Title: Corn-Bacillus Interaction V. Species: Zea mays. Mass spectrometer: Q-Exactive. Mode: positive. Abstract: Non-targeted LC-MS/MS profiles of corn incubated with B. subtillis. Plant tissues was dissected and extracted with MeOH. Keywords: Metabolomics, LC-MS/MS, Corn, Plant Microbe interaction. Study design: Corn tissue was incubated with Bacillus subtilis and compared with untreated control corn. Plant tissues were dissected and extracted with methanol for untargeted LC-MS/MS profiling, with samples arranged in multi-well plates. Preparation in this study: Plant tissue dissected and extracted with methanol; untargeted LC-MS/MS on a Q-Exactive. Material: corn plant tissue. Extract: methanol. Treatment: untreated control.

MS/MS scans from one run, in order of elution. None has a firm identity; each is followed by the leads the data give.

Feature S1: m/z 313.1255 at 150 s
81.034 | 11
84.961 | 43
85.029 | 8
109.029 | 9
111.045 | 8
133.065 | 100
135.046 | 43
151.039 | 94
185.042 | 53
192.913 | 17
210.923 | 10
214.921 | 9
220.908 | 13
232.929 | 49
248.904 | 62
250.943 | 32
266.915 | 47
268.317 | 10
Low-mass fragments fit 109.029 C6H5O2+. No confident formula. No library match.

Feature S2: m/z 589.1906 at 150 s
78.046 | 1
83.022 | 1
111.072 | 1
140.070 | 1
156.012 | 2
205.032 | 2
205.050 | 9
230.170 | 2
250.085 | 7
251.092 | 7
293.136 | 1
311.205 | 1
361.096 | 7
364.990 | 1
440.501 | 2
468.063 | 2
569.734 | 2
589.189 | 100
Ion formula probably C27H34NaO13+. A better scan would help confirm this.

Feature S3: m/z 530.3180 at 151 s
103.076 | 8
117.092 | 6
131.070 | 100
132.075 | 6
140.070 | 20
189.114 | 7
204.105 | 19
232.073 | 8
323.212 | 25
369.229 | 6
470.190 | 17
Low-mass fragments fit 131.070 C6H11O3+, 117.092 C6H13O2+. No confident formula. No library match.

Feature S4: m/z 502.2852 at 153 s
85.029 | 11 "C4H5O2+"
87.045 | 4 "C4H7O2+"
89.060 | 38 "C4H9O2+"
103.076 | 13 "C5H11O2+"
109.029 | 5 "C6H5O2+"
117.092 | 5 "C6H13O2+"
131.070 | 100 "C6H11O3+"
132.074 | 5
133.086 | 32 "C6H13O3+"
140.068 | 17
189.113 | 5
323.211 | 15
447.350 | 4
Ion C21H44NO12+, likely [M+NH4]+ of C21H40O12; structure open.

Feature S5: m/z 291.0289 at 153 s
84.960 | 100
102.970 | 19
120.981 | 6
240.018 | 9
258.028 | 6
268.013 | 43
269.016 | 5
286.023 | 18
Likely calcium adduct ion: CaC11H11N2O5+.

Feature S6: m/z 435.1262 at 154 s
102.092 | 15
106.042 | 8 "C7H6O+•"
121.066 | 18
147.082 | 14
149.024 | 28 "C8H5O3+"
149.060 | 44 "C9H9O2+"
153.092 | 8
166.052 | 8
177.055 | 31 "C10H9O3+"
181.089 | 20
202.110 | 17
209.081 | 49 "C11H13O4+"
271.043 | 29 "C9H12NaO8+"
275.129 | 8 "C16H19O4+"
349.132 | 23
391.136 | 48 "C18H24NaO8+"
392.145 | 13
435.127 | 100 "C19H24NaO10+ (precursor)"
Ion C19H24NaO10+, likely [M+Na]+ of C19H24O10; structure open. A better scan would help confirm this.
Candidates for C19H24O10 [M+Na]+, with the chance of each: C=CCc1ccc(OC2OC(COC(=O)CC(=O)O)C(O)C(O)C2O)c(OC)c1, p=10%; other, p=90%

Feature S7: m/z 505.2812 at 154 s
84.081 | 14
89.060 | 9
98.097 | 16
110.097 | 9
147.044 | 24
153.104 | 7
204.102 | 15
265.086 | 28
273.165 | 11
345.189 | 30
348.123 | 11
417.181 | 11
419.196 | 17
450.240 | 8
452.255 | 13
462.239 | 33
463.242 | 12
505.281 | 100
Low-mass fragments fit 110.097 C7H12N+, 98.097 C6H12N+, 89.060 C4H9O2+, 84.081 C5H10N+. Often a marker: 89.060 (polyethylene glycol unit), 84.081 (lysine or pipecolate immonium); isomers are possible. No confident formula. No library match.

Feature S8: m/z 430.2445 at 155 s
81.070 | 8 "C6H9+"
84.081 | 7 "C5H10N+ tetrahydropyridinium (piperidine type)"
89.060 | 6 "C4H9O2+"
99.044 | 7 "C5H7O2+"
102.091 | 8 "C5H12NO+"
115.039 | 12 "C5H7O3+"
123.117 | 24 "C9H15+"
133.086 | 5 "C6H13O3+"
147.081 | 9 "C10H11O+"
159.065 | 28 "C7H11O4+"
216.123 | 100 "C10H18NO4+"
217.127 | 14
242.138 | 4 "C12H20NO4+"
430.244 | 33 "C21H36NO8+ (precursor)"
Likely COC(=O)CCC(=O)OCCN1C(C)(C)CC(OC(=O)CCC(=O)OC)CC1(C)C (C21H35NO8, [M+H]+). Likely class: Carboxylic acids and derivatives.
Candidates for C21H35NO8 [M+H]+, with the chance of each: COC(=O)CCC(=O)OCCN1C(C)(C)CC(OC(=O)CCC(=O)OC)CC1(C)C, p=78%; other, p=22%

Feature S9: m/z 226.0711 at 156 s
84.960 | 17
90.977 | 4
95.049 | 8 "C6H7O+"
110.060 | 5 "C6H8NO+"
123.044 | 15 "C7H7O2+"
138.055 | 29 "C7H8NO2+"
139.039 | 9 "C7H7O3+"
143.997 | 7
155.070 | 100 "C8H11O3+"
156.074 | 11
162.007 | 24
163.940 | 4
166.050 | 29 "C8H8NO3+"
182.027 | 5
194.045 | 5 "C9H8NO4+"
210.022 | 7
226.071 | 30 "C10H12NO5+ (precursor)"
Ion C10H12NO5+, likely [M+H]+ of C10H11NO5; structure open.

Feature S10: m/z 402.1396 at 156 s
81.035 | 15 "C5H5O+"
85.029 | 81 "C4H5O2+"
87.009 | 22 "C3H3O3+"
97.029 | 52 "C5H5O2+"
99.045 | 13 "C5H7O2+"
105.018 | 64 "C3H5O4+"
108.046 | 26
109.028 | 37 "C6H5O2+"
126.056 | 5
127.039 | 100 "C6H7O3+"
128.044 | 5
145.050 | 50 "C6H9O4+"
159.029 | 29 "C6H7O5+"
227.016 | 21
230.069 | 11
231.053 | 15
232.932 | 14
248.079 | 6
Ion C17H24NO10+, likely [M+NH4]+ of C17H20O10; structure open.

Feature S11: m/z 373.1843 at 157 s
85.029 | 12 "C4H5O2+"
89.061 | 12 "C4H9O2+"
90.977 | 5
97.029 | 5 "C5H5O2+"
99.045 | 5
102.092 | 5
123.118 | 4
127.041 | 15
166.052 | 26
185.045 | 12 "C8H9O5+"
194.045 | 29
203.054 | 4 "C8H11O6+"
211.098 | 6
211.131 | 76 "C10H20NaO3+"
212.137 | 5
243.083 | 4 "C9H16NaO6+"
326.973 | 4
373.184 | 100 "C16H30NaO8+ (precursor)"
Ion formula probably C16H30NaO8+.

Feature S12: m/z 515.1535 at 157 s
91.096 | 1
109.029 | 1 "C6H5O2+"
127.040 | 2
132.913 | 1
140.070 | 6 "C7H10NO2+"
147.004 | 2 "C3H3N2O5+"
153.093 | 2
177.056 | 2 "C10H9O3+"
194.048 | 2
232.070 | 19
233.077 | 9 "C8H13N2O6+"
236.908 | 1
299.240 | 1
305.067 | 8 "C15H13O7+"
515.153 | 100 "C21H27N2O13+ (precursor)"
Ion formula probably C21H27N2O13+. Another ion of the same compound would help confirm this.

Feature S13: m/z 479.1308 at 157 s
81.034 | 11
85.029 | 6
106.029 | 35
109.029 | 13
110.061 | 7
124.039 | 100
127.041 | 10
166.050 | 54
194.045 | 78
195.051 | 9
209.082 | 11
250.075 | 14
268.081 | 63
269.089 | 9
Low-mass fragments fit 124.039 C6H6NO2+, 109.029 C6H5O2+, 85.029 C4H5O2+. No confident formula. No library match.

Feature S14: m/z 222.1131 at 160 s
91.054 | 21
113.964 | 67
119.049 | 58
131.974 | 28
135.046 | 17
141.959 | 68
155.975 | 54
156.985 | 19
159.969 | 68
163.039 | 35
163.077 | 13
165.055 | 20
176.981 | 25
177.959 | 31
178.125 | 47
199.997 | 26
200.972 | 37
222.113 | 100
Ion formula probably C12H16NO3+. A better scan would help confirm this. Much of the strong signal is not assigned to this ion.

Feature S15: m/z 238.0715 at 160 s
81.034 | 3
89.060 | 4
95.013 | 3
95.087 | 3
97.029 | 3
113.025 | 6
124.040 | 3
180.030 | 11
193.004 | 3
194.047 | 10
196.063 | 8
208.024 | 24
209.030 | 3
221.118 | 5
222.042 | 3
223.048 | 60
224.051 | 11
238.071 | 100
Candidate ion formulas, none certain: C11H12NO5+ (score 0.84, explains 45%). If right, neutral C11H11NO5, [M+H]+. Under C11H12NO5+: main product ions: 208.024 C9H6NO5+, 180.030 C8H6NO4+, 124.040 C6H6NO2+, 97.029 C5H5O2+, 95.013 C5H3O2+, 81.034 C5H5O+. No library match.
